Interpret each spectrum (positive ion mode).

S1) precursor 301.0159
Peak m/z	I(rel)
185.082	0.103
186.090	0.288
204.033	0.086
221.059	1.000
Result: Losses from the precursor: SO3 to 221.059. Ranked ion formulas (unconfirmed): C10H10ClN4O3S+ (96% of fragment height). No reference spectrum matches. Observed at 133 s.

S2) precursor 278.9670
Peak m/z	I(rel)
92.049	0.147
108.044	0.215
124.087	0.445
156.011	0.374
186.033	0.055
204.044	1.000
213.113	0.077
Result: No confident formula. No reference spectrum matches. Observed at 245 s.

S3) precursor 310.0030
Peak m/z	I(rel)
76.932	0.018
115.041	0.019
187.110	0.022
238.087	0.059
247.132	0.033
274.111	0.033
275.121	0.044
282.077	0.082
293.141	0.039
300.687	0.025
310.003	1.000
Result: Tentative composition C10H10ClN3NaO3S+. Another ion of the same compound would help confirm this. Observed at 298 s.

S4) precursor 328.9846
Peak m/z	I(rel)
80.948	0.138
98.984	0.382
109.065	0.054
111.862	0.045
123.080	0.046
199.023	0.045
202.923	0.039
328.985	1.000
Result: Likely inorganic or metal-containing ion. Observed at 302 s.

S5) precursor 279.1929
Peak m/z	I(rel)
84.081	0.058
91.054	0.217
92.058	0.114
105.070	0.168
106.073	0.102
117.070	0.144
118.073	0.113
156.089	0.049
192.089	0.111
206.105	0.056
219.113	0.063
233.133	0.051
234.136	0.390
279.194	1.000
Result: Losses from the precursor: C2H7N to 234.136. Low-mass fragments fit 84.081 C5H10N+. No confident formula. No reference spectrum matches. Observed at 435 s.

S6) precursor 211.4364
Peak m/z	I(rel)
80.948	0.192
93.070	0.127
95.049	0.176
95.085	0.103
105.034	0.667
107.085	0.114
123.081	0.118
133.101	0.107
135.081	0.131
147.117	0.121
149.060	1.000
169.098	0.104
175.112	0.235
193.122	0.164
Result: No confident formula. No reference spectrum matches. Observed at 436 s.

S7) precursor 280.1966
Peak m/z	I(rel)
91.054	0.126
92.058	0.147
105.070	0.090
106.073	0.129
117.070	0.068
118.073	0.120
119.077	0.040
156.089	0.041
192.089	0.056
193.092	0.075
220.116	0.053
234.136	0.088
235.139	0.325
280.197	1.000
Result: Losses from the precursor: C2H7N to 235.139. No confident formula. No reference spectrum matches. Observed at 437 s.

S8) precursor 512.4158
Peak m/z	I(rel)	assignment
85.101	0.236	C6H13+
89.060	1.000	C4H9O2+
117.091	0.073	C6H13O2+
133.086	0.509	C6H13O3+
177.113	0.158	C8H17O4+
257.247	0.068	C16H33O2+
317.771	0.065
327.202	0.078	C14H31O8+
371.163	0.199
372.165	0.153
471.087	0.059
495.389	0.115	C26H55O8+
Result: [M+NH4]+ of C26H54O8; a weak lead is Dodecylheptaglycol, CCCCCCCCCCCCOCCOCCOCCOCCOCCOCCOCCO or something close to it. Class: Organooxygen compounds. Observed at 548 s.
Candidates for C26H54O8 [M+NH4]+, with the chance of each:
0.67 Dodecylheptaglycol, CCCCCCCCCCCCOCCOCCOCCOCCOCCOCCOCCO
0.33 not listed

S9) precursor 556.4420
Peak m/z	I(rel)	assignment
85.101	0.210	C6H13+
89.060	1.000	C4H9O2+
117.091	0.053	C6H13O2+
133.086	0.586	C6H13O3+
177.112	0.140	C8H17O4+
257.246	0.048
261.966	0.041
317.756	0.047
371.162	0.152
371.229	0.072
539.414	0.082
Result: [M+NH4]+ of C28H58O9; a weak lead is Octaethylene glycol monododecyl ether, CCCCCCCCCCCCOCCOCCOCCOCCOCCOCCOCCOCCO or something close to it. Observed at 565 s.
Candidates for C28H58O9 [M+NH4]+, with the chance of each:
0.57 Octaethylene glycol monododecyl ether, CCCCCCCCCCCCOCCOCCOCCOCCOCCOCCOCCOCCO
0.43 not listed

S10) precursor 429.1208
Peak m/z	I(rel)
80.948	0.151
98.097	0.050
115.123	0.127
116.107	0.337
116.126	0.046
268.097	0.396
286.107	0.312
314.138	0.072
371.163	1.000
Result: Low-mass fragments fit 116.107 C6H14NO+, 115.123 C6H15N2+. No confident formula. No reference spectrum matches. Observed at 576 s.

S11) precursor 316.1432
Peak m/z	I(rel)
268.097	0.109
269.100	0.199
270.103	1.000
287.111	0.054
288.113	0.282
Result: Losses from the precursor: C2H4 to 288.113, C2H6O to 270.103. No confident formula. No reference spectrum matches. Observed at 576 s.

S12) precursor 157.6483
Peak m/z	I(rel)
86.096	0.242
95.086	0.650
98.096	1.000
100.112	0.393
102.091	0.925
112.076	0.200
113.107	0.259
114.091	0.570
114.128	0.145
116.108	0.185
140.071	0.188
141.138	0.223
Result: No confident formula. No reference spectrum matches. Observed at 581 s.

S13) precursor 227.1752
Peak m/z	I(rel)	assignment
83.086	0.055	C6H11+
90.977	0.318
95.086	0.084	C7H11+
100.112	1.000	C6H14N+
109.101	0.052	C8H13+
121.101	0.048	C9H13+
151.148	0.064	C11H19+
191.180	0.060
209.165	0.347	C12H21N2O+
227.176	0.552	precursor
Result: [M+H]+ of C12H22N2O2; best candidate, uncertain: 1,8-diazacyclotetradecane-2,7-dione, O=C1CCCCC(=O)NCCCCCCN1. Observed at 588 s.
Candidates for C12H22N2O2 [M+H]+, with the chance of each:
0.63 1,8-diazacyclotetradecane-2,7-dione, O=C1CCCCC(=O)NCCCCCCN1
0.37 not listed

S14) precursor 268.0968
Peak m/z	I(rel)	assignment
75.070	0.008
83.086	0.015
90.977	0.039
91.890	0.012
95.063	0.008
98.984	0.028
152.070	0.009	C8H10NO2+
158.965	0.015
184.113	0.062	C13H14N+
212.107	0.155	C14H14NO+
240.102	0.022	C15H14NO2+
268.097	1.000	precursor
Result: Ion formula C16H14NO3+; adduct and structure open. Observed at 623 s.
Candidates, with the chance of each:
0.30 Coumarin 343, O=C(O)c1cc2cc3c4c(c2oc1=O)CCCN4CCC3 as [M+H-H2O]+
0.04 CCN1C(=Cc2c(O)c(=O)c2=O)C=Cc2ccccc21 as [M+H]+
0.66 not listed

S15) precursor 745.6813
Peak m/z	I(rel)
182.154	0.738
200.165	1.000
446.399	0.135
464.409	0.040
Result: Ranked ion formulas (unconfirmed): C47H89N2O4+ (92% of fragment height). Assuming C47H89N2O4+: fragments: 464.409 C29H54NO3+, 446.399 C29H52NO2+, 200.165 C11H22NO2+, 182.154 C11H20NO+. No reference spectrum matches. Observed at 693 s.

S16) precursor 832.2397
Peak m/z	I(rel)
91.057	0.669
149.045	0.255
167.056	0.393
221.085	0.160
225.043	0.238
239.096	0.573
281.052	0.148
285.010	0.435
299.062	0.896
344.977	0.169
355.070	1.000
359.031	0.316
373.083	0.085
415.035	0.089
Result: Low-mass fragments fit 149.045 C5H9O5+. No confident formula. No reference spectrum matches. Observed at 695 s.

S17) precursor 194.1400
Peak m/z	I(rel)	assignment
83.060	0.099	C4H7N2+
93.070	0.166
107.086	0.115
109.076	0.085	C6H9N2+
110.071	0.139	C5H8N3+
111.092	0.148	C6H11N2+
112.087	0.214	C5H10N3+
135.117	1.000
136.087	0.339	C7H10N3+
151.098	0.133	C7H11N4+
152.144	0.086
153.113	0.176	C7H13N4+
177.113	0.228
194.140	0.247	precursor
Result: Likely formula C9H15N5 ([M+H]+, ion C9H16N5+). Observed at 712 s.

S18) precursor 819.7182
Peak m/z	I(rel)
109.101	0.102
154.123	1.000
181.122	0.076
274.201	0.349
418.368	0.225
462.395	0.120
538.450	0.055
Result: Low-mass fragments fit 154.123 C9H16NO+, 109.101 C8H13+. No confident formula. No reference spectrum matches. Observed at 730 s.

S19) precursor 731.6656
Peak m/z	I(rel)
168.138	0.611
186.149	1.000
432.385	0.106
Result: Ranked ion formulas (unconfirmed): C46H87N2O4+ (97% of fragment height). Assuming C46H87N2O4+: peaks explained: 432.385 C28H50NO2+, 186.149 C10H20NO2+, 168.138 C10H18NO+. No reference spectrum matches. Observed at 735 s.

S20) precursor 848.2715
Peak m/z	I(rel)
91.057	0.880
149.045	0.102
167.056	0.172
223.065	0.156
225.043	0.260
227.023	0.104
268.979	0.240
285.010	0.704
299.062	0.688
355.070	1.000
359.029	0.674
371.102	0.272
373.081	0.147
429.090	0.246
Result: Likely siloxane background ion. Observed at 780 s.

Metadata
Mass spectrometer: Q Exactive
Study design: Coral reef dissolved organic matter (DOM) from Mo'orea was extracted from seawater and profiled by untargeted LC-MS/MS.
Sample metadata: method: Q Exactive LC-MS/MS, PPL extract; run type: pooled QC
Dataset: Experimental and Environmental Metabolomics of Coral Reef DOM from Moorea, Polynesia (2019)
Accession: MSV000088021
